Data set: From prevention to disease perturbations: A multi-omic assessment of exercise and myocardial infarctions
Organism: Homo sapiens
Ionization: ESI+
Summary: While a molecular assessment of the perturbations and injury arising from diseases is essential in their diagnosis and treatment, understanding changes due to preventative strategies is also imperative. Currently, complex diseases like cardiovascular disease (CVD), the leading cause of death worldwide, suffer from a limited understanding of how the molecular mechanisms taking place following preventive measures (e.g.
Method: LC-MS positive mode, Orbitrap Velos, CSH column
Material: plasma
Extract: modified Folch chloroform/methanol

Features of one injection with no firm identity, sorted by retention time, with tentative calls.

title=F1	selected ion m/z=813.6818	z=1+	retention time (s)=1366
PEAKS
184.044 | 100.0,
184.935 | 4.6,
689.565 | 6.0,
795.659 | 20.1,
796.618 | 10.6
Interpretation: Probably SM 42:2;O2, C47H93N2O6P, as [M+H]+. A better scan would help confirm this.

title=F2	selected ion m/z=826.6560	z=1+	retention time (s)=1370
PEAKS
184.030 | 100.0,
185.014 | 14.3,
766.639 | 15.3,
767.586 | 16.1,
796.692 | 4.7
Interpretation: Ion formula probably C48H91NO7P+. What was isolated is the M+2 isotope of that ion.

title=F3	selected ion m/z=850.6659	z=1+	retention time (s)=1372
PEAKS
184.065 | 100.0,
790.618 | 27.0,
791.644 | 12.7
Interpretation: A weak lead: PC 42:3, C50H94NO8P, [M+H-H2O]+.

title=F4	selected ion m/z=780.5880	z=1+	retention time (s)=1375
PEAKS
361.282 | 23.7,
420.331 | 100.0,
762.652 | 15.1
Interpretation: Ion formula probably C45H83NO7P+.

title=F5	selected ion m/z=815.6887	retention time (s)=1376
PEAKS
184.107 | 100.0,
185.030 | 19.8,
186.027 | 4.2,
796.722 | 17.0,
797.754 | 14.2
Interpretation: Ion formula probably C47H94N2O6P+. What was isolated is the M+2 isotope of that ion.

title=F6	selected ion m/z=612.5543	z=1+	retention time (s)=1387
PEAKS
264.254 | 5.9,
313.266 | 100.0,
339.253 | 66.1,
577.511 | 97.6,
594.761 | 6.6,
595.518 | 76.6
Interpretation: The ion is C37H74NO5+.

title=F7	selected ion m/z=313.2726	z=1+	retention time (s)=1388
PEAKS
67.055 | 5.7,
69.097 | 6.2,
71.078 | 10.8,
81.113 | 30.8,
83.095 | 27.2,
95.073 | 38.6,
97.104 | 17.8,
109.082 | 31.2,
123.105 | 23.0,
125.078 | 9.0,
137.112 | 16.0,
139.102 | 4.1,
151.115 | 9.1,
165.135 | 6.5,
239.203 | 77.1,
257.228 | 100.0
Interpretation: Ion formula probably C19H37O3+. A better scan would help confirm this. Some main peaks are unassigned, so the spectrum may be mixed.

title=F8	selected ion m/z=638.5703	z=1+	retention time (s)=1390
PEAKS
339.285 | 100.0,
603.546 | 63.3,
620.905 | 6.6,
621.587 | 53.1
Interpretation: The ion is C39H76NO5+. A better scan would help confirm this. Some main peaks are unassigned, so the spectrum may be mixed.

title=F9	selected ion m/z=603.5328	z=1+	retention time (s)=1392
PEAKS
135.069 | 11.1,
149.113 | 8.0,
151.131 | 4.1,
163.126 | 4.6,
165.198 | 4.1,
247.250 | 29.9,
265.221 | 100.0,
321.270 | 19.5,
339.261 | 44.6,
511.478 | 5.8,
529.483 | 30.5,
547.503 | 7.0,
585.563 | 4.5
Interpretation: Ion formula probably C39H71O4+. A better scan would help confirm this. Some main peaks are unassigned, so the spectrum may be mixed.

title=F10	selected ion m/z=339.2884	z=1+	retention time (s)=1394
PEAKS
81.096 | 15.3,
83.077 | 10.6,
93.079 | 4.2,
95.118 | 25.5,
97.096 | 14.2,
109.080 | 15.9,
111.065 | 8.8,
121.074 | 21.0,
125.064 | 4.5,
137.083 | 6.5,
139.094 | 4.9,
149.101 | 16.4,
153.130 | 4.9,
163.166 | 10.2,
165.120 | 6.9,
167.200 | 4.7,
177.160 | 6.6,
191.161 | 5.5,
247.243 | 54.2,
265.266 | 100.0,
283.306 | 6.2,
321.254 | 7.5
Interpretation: The ion is C21H39O3+. A better scan would help confirm this. Some main peaks are unassigned, so the spectrum may be mixed.

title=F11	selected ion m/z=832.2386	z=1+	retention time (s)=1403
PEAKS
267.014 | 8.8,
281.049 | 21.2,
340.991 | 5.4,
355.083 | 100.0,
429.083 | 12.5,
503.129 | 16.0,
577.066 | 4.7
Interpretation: Reads as siloxane background ion. A better scan would help confirm this.

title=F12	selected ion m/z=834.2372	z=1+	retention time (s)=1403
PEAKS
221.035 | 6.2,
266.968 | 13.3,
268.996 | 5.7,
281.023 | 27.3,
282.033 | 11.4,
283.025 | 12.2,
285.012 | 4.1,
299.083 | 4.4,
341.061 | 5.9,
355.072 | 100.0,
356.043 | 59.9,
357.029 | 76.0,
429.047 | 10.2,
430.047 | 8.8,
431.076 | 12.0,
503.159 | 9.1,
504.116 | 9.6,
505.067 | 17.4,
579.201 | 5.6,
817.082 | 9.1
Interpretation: Reads as siloxane background ion. A better scan would help confirm this.

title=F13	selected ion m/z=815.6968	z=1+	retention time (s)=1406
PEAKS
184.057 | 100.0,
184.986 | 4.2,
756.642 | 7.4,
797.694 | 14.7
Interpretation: The ion is C47H96N2O6P+. A better scan would help confirm this. Some main peaks are unassigned, so the spectrum may be mixed.

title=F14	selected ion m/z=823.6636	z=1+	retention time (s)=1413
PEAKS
146.982 | 15.6 "C2H5NaO4P+",
640.601 | 100.0,
641.604 | 36.5,
764.593 | 38.1 "C43H84NNaO6P+",
765.596 | 15.1
Interpretation: Ion C46H93N2NaO6P+, likely [M+Na]+ of C46H93N2O6P; structure open.

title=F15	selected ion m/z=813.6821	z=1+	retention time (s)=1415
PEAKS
184.037 | 100.0 "C4H11NO5P+",
689.578 | 4.6,
753.636 | 7.7,
783.474 | 14.9,
784.284 | 9.4,
795.693 | 23.3,
796.633 | 4.1
Interpretation: A weak lead: SM 42:2;O2, C47H93N2O6P, [M+H]+. A better scan would help confirm this.

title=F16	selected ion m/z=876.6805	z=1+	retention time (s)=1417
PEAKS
184.061 | 100.0 "C8H10NO4+",
311.288 | 15.9,
526.295 | 22.9,
542.270 | 9.0,
577.588 | 4.3,
590.443 | 8.9,
601.376 | 10.5,
750.585 | 7.9,
751.577 | 4.5,
795.651 | 10.2,
796.622 | 8.8 "C46H87NO7P+",
816.601 | 28.4 "C49H85O7P+•",
817.631 | 16.1 "C49H88NO6P+•",
825.677 | 7.5,
857.783 | 7.6,
858.722 | 7.4
Interpretation: Probably PC O-44:6, C52H94NO7P, as [M+H]+. A better scan would help confirm this.
